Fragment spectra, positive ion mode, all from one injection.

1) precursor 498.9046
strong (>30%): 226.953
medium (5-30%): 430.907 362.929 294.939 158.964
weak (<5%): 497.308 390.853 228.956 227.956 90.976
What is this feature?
Likely inorganic or metal-containing ion. (p = 0.80). Observed at 597 s.

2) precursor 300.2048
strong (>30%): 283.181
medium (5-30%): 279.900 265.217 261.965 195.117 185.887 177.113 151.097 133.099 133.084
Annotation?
Ranked ion formulas (unconfirmed): C18H26N3O+ (score 0.59, explains 35%). Top candidate: [M+H]+ of C18H25N3O. If C18H26N3O+: main product ions: 283.181 C18H23N2O+, 195.117 C15H15+. Observed at 558 s.

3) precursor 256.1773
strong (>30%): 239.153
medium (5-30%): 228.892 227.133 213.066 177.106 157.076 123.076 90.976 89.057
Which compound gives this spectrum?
Ion formula C10H26NO6+; adduct and structure open. This scan alone may not settle the call. Observed at 553 s.

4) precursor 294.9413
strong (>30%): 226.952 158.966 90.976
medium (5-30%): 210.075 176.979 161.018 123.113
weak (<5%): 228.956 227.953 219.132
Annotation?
Probably not a sample metabolite as such: salt cluster ion, C4O4F6Na3+. (p = 0.97). Observed at 595 s.

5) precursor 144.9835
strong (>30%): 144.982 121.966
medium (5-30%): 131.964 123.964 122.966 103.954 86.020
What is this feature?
Best ion formula, uncertain: C5H2N2NaS+. This scan alone may not settle the call. Some main peaks are unassigned, so the spectrum may be mixed. Observed at 574 s.

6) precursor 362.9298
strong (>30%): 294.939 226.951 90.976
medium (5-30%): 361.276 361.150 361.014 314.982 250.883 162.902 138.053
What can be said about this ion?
Likely inorganic or metal-containing ion. This scan alone may not settle the call. (p = 0.55). Observed at 593 s.

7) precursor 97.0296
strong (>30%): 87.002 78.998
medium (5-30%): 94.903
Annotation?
Best ion formula, uncertain: C5H5O2+. This scan alone may not settle the call. Some main peaks are unassigned, so the spectrum may be mixed. Observed at 600 s.

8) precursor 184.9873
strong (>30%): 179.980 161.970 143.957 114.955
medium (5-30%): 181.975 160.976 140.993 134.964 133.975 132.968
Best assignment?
Likely inorganic or metal-containing ion. This scan alone may not settle the call. (p = 0.76). Observed at 600 s.

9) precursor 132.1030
strong (>30%): 132.101 [C6H14NO2+ precursor] 109.522 86.096 [C5H12N+ (loss of CH2O2)]
Best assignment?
Ion C6H14NO2+, likely [M+H]+ of C6H13NO2; structure open. This scan alone may not settle the call. (p = 0.88). Observed at 566 s.
Chance of each structure for C6H13NO2 [M+H]+: Leucine, CC(C)CC(N)C(=O)O, p=0.40 | Isoleucine, CCC(C)C(N)C(=O)O, p=0.05 | not listed, p=0.55

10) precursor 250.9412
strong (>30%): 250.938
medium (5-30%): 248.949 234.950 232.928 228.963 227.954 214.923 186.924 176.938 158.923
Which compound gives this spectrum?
Best ion formula, uncertain: C4H5NaO7PS+. This scan alone may not settle the call. Observed at 600 s.

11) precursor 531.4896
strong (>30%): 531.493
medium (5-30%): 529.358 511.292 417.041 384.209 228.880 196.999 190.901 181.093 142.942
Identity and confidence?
Ion formula C32H64N2NaO2+; adduct and structure open. Another ion of the same compound would help confirm this. Observed at 583 s.

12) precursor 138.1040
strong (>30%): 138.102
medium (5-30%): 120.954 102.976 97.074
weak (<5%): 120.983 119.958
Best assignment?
Best ion formula, uncertain: C7H12N3+. This scan alone may not settle the call. Observed at 597 s.

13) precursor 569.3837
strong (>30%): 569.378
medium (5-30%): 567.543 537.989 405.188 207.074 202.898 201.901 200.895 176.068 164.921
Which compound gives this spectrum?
Ion formula C33H54NaO6+; adduct and structure open. Another ion of the same compound would help confirm this. Observed at 584 s.

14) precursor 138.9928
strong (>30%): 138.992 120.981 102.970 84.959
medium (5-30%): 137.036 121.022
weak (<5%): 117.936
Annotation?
Probably not a sample metabolite as such: calcium adduct ion, CaCH7O5+. (p = 0.79). Observed at 600 s.

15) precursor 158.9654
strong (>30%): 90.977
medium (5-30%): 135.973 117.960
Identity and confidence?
Likely inorganic or metal-containing ion. (p = 0.80). Observed at 579 s.

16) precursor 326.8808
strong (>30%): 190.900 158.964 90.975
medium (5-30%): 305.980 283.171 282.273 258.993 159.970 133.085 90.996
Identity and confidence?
Likely inorganic or metal-containing ion. This scan alone may not settle the call. (p = 0.74). Observed at 587 s.

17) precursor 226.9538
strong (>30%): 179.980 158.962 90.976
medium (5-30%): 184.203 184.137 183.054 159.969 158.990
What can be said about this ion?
Probably not a sample metabolite as such: salt cluster ion, C3HO4F3Na3+. This scan alone may not settle the call. (p = 0.95). Observed at 590 s.

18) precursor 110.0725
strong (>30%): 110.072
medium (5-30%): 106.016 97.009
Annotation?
Best ion formula, uncertain: C5H8N3+. This scan alone may not settle the call. Observed at 556 s.

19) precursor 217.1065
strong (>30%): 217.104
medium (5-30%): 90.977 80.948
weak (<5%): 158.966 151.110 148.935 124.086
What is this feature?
Likely inorganic or metal-containing ion. (p = 0.80). Observed at 574 s.

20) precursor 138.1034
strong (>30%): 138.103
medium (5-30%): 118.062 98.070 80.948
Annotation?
Ion formula C7H12N3+; adduct and structure open. This scan alone may not settle the call. Observed at 571 s.

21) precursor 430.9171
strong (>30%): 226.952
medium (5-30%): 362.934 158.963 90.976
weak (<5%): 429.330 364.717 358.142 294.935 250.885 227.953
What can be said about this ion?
Likely inorganic or metal-containing ion. (p = 0.80). Observed at 596 s.

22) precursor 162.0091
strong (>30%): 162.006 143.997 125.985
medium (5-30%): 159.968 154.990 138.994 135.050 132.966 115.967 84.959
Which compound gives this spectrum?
Likely inorganic or metal-containing ion. This scan alone may not settle the call. (p = 0.77). Observed at 600 s.

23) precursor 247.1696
strong (>30%): 124.087 [C6H10N3+ (loss of C6H9N3)]
medium (5-30%): 232.149 231.168 228.929 227.946 193.879 191.917 163.966 162.009
weak (<5%): 233.824
Annotation?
Best ion formula, uncertain: C12H19N6+. This scan alone may not settle the call. (p = 0.86). Observed at 598 s.

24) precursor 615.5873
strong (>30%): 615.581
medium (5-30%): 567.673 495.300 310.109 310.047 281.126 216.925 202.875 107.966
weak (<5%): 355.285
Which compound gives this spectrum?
Best ion formula, uncertain: C38H76N2NaO2+. Another ion of the same compound would help confirm this. Observed at 569 s.

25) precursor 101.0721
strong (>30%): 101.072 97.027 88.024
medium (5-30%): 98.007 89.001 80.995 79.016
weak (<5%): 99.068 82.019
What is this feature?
Ion C4H9N2O+, likely [M+H]+ of C4H8N2O; structure open. Observed at 598 s.

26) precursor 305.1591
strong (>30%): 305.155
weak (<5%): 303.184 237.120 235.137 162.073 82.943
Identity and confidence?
Best ion formula, uncertain: C12H26NaO7+. Another ion of the same compound would help confirm this. Observed at 597 s.

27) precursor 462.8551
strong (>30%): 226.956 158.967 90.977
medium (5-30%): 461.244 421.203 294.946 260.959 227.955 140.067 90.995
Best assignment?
Likely inorganic or metal-containing ion. (p = 0.80). Observed at 596 s.

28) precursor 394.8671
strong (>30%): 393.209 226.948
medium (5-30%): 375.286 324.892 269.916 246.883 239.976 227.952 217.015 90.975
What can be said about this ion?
Likely inorganic or metal-containing ion. This scan alone may not settle the call. (p = 0.78). Observed at 589 s.

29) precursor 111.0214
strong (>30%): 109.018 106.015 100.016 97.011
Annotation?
Best ion formula, uncertain: C2H8O3P+. This scan alone may not settle the call. Observed at 554 s.

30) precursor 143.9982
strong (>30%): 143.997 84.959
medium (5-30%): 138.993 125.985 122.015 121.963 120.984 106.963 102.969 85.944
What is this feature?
Likely inorganic or metal-containing ion. (p = 0.80). Observed at 600 s.

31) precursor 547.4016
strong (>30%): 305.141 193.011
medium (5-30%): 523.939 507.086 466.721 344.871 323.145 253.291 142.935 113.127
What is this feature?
Ion C33H55O6+, likely [M+H]+ of C33H54O6; structure open. Some main peaks are unassigned, so the spectrum may be mixed. Observed at 585 s.

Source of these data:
Species: Homo sapiens
MS platform: maXis
Method: C18 reverse phase, ESI positive, maXis
Clinical group: healthy
Extract: ethanol-water 1:1
Material: facial skin swab
Title: Shiseido skin samples
Accession: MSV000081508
